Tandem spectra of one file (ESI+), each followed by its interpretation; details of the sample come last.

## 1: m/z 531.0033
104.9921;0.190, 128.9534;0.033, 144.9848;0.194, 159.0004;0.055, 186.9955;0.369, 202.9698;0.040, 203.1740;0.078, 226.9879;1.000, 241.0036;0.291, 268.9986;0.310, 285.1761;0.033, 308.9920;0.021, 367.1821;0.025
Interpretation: Reads as inorganic or metal-containing ion. This scan alone may not settle the call. Eluted at 164 s.

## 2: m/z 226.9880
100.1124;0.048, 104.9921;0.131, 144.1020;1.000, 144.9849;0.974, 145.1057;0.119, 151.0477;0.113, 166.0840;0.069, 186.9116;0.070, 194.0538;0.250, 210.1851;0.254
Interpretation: Probably not a sample metabolite as such: salt cluster ion, C4H7O5Na4+. This scan alone may not settle the call. Eluted at 167 s.

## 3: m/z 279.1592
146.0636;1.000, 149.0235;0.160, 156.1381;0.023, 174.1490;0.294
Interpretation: The ion is C16H23O4+. This scan alone may not settle the call. Much of the strong signal is not assigned to this ion. Eluted at 172 s.

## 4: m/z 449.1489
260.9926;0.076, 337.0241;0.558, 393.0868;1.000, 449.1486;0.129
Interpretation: Candidate ion formulas, none certain: C19H31O8P2+, score 0.29. Neutral losses: C4H8 to 393.0868. Eluted at 180 s.

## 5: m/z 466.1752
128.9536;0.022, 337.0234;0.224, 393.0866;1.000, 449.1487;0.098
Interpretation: Candidate ion formulas, none certain: C28H24N3O4+, score 0.71. The first would be C28H23N3O4 as [M+H]+. Under C28H24N3O4+: peaks explained: 449.1487 C28H21N2O4+, 393.0866 C24H13N2O4+. Eluted at 181 s.

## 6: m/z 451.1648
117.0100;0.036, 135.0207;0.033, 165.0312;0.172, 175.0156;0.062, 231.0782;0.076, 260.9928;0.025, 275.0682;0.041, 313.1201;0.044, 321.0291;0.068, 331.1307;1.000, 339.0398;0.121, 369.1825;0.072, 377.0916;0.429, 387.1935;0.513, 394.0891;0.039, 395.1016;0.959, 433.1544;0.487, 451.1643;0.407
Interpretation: Candidate ion formulas, none certain: C19H33O8P2+, score 0.30. Neutral losses: H2O to 433.1544. Eluted at 182 s.

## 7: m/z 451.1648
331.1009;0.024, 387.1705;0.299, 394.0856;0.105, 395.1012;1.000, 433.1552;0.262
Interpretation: Candidate ion formulas, none certain: C19H33O8P2+, score 0.24. Neutral losses: H2O to 433.1552. Eluted at 182 s.

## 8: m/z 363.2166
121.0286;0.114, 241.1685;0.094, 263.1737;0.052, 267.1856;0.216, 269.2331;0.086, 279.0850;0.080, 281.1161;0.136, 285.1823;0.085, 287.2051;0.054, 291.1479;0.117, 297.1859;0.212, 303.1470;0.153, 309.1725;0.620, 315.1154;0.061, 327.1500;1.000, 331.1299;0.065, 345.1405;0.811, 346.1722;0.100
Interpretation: The ion is C21H31O5+. This scan alone may not settle the call. Much of the strong signal is not assigned to this ion. Eluted at 183 s.

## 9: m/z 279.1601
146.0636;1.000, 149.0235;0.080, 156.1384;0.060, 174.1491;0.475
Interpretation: Best ion formula, uncertain: C16H23O4+. This scan alone may not settle the call. Much of the strong signal is not assigned to this ion. Eluted at 186 s.

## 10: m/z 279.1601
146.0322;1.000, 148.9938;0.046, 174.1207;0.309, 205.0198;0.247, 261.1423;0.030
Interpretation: The ion is C16H23O4+. This scan alone may not settle the call. Much of the strong signal is not assigned to this ion. Eluted at 186 s.

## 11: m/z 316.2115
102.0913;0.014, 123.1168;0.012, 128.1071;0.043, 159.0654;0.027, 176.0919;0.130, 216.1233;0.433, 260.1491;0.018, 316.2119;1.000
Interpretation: [M+H]+ of C16H29NO5; best candidate, uncertain: COC(=O)CCC(=O)OCCN1C(C)(C)CC(O)CC1(C)C. Eluted at 190 s.
Fragment ions: m/z 128.1071 C7H14NO+; m/z 159.0654 C7H11O4+; m/z 176.0919 C7H14NO4+; m/z 216.1233 C10H18NO4+; m/z 260.1491 C12H22NO5+; m/z 316.2119 precursor
Chance of each structure for C16H29NO5 [M+H]+: COC(=O)CCC(=O)OCCN1C(C)(C)CC(O)CC1(C)C 0.64; C=C(CC(=O)OC)OOCCN1C(C)(C)CC(O)CC1(C)C 0.06; COC(=O)CCC(=O)OCCN1C(C)(C)CCC(O)C1(C)C 0.03; none of these 0.27

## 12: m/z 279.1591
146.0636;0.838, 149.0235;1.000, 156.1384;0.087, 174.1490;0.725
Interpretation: The ion is C16H23O4+. This scan alone may not settle the call. Eluted at 193 s.

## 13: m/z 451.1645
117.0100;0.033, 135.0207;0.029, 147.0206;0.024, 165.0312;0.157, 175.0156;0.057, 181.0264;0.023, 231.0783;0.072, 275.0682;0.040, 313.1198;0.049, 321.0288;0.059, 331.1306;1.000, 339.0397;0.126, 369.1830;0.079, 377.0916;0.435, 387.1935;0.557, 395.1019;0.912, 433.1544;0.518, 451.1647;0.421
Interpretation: Candidate ion formulas, none certain: C19H33O8P2+, score 0.54; C24H29NaO5P+, score 0.09. The first would be C19H32O8P2 as [M+H]+. Under C19H33O8P2+: peaks explained: 433.1544 C19H31O7P2+, 395.1019 C15H25O8P2+, 377.0916 C15H23O7P2+, 369.1830 C19H30O5P+, 339.0397 C11H17O8P2+, 321.0288 C11H15O7P2+, 313.1198 C15H22O5P+, 231.0783 C10H16O4P+, 175.0156 C6H8O4P+, 165.0312 C5H10O4P+. Neutral losses: H2O to 433.1544, C4H8 to 395.1019. Eluted at 195 s.

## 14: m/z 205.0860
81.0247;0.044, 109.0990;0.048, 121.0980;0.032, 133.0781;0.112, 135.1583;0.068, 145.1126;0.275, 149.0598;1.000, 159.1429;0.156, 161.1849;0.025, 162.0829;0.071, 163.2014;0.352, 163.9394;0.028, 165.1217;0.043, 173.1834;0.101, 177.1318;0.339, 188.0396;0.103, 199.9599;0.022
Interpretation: Best ion formula, uncertain: C12H13O3+. This scan alone may not settle the call. Much of the strong signal is not assigned to this ion. Eluted at 200 s.

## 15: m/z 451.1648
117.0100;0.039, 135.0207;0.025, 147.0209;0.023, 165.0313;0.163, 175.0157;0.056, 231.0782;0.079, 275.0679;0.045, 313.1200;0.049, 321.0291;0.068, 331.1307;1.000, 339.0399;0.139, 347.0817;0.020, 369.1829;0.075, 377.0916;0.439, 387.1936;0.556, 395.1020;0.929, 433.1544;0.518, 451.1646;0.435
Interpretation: Candidate ion formulas, none certain: C19H33O8P2+, score 0.34. Neutral losses: H2O to 433.1544, C4H8 to 395.1020. Eluted at 203 s.

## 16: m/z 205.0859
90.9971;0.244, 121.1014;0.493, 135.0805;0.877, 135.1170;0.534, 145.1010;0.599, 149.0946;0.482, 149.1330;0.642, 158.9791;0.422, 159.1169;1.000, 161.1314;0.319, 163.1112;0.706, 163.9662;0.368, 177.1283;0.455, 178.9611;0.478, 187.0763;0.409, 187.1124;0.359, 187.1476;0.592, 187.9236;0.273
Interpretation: Best ion formula, uncertain: C12H13O3+. This scan alone may not settle the call. Eluted at 207 s.

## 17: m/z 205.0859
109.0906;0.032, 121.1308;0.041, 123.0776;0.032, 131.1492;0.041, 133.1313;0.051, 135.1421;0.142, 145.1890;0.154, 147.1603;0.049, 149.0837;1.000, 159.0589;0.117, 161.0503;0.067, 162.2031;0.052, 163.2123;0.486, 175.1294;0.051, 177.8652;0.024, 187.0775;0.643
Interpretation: Best ion formula, uncertain: C12H13O3+. This scan alone may not settle the call. Much of the strong signal is not assigned to this ion. Eluted at 209 s.

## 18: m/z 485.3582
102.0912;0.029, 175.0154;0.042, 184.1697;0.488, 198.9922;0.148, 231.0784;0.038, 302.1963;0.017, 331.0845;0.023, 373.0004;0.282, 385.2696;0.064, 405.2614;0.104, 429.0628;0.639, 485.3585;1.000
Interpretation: Best ion formula, uncertain: C26H49N2O6+. Eluted at 212 s.

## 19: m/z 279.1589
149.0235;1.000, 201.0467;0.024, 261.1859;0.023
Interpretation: Likely formula C16H22O4 ([M+H]+, ion C16H23O4+). Likely class: Benzene and substituted derivatives. Eluted at 213 s.
Fragment ions: m/z 149.0235 C8H5O3+
Chance of each structure for C16H22O4 [M+H]+: Dibutyl phthalate, CCCCOC(=O)c1ccccc1C(=O)OCCCC 0.30; Diisobutyl phthalate, CC(C)COC(=O)c1ccccc1C(=O)OCC(C)C 0.08; MEHP, CCCCC(CC)COC(=O)c1ccccc1C(=O)O 0.05; Octyl hydrogen phthalate, CCCCCCCCOC(=O)c1ccccc1C(=O)O 0.05; none of these 0.52

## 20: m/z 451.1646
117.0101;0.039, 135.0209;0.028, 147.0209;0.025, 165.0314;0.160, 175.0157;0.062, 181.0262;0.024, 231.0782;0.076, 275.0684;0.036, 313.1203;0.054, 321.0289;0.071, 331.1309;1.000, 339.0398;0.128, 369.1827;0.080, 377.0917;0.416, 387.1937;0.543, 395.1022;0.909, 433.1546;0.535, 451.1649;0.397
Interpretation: Candidate ion formulas, none certain: C19H33O8P2+, score 0.52. The first would be C19H32O8P2 as [M+H]+. Under C19H33O8P2+: main product ions: 433.1546 C19H31O7P2+, 395.1022 C15H25O8P2+, 377.0917 C15H23O7P2+, 369.1827 C19H30O5P+, 339.0398 C11H17O8P2+, 321.0289 C11H15O7P2+, 313.1203 C15H22O5P+, 231.0782 C10H16O4P+, 175.0157 C6H8O4P+, 165.0314 C5H10O4P+. Neutral losses: H2O to 433.1546, C4H8 to 395.1022. Eluted at 215 s.

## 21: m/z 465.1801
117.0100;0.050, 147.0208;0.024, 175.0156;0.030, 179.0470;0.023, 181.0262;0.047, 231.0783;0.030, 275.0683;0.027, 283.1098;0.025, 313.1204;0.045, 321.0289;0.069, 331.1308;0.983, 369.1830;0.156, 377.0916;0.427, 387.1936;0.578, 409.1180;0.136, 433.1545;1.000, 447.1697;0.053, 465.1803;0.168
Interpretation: Candidate ion formulas, none certain: C20H35O8P2+, score 0.61. The first would be C20H34O8P2 as [M+H]+. Under C20H35O8P2+: fragment formulas: 447.1697 C20H33O7P2+, 433.1545 C19H31O7P2+, 409.1180 C16H27O8P2+, 377.0916 C15H23O7P2+, 369.1830 C19H30O5P+, 321.0289 C11H15O7P2+, 313.1204 C15H22O5P+, 181.0262 C5H10O5P+. Neutral losses: CH4O to 433.1545, C4H8 to 409.1180. Eluted at 219 s.

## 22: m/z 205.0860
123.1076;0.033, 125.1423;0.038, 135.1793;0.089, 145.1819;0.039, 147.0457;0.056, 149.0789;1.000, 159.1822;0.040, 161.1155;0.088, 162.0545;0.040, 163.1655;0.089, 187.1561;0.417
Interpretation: Best ion formula, uncertain: C12H13O3+. This scan alone may not settle the call. Much of the strong signal is not assigned to this ion. Eluted at 221 s.

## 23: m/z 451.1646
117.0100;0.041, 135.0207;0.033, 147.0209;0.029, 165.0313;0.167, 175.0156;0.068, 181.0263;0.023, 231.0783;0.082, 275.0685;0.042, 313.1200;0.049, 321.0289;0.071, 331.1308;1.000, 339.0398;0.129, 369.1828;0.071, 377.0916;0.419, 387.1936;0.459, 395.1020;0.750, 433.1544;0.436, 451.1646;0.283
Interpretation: Candidate ion formulas, none certain: C19H33O8P2+, score 0.52. The first would be C19H32O8P2 as [M+H]+. Under C19H33O8P2+: fragments: 433.1544 C19H31O7P2+, 395.1020 C15H25O8P2+, 377.0916 C15H23O7P2+, 369.1828 C19H30O5P+, 339.0398 C11H17O8P2+, 321.0289 C11H15O7P2+, 313.1200 C15H22O5P+, 231.0783 C10H16O4P+, 175.0156 C6H8O4P+, 165.0313 C5H10O4P+. Neutral losses: H2O to 433.1544, C4H8 to 395.1020. Eluted at 225 s.

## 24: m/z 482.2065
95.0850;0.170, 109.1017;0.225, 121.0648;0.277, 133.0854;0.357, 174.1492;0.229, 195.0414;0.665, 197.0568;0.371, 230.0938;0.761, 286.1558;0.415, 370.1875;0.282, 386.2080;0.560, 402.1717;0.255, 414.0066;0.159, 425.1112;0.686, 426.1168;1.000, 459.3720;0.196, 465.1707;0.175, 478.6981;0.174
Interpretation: Low-mass fragments fit 174.1492 C9H20NO2+, 121.0648 C8H9O+, 109.1017 C8H13+, 95.0850 C7H11+. Eluted at 226 s.

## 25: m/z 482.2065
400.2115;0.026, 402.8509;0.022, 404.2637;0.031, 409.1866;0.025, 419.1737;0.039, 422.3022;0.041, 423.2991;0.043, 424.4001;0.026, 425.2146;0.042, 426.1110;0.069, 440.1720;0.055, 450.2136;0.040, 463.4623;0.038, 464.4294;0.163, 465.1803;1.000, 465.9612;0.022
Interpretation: Candidate ion formulas, none certain: C25H32F3NO3P+, score 0.15. Neutral losses: NH3 to 465.1803. Eluted at 228 s.

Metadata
Sample origin: Homo sapiens
Mass spectrometer: LTQ Velos ETD
Preparation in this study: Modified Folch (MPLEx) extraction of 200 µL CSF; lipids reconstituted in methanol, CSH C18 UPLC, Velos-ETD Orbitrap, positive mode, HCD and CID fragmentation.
Method: lipidomics LC-MS/MS positive mode
Material: cerebrospinal fluid
Clinical group: reference population (no known metabolic disease)
Dataset: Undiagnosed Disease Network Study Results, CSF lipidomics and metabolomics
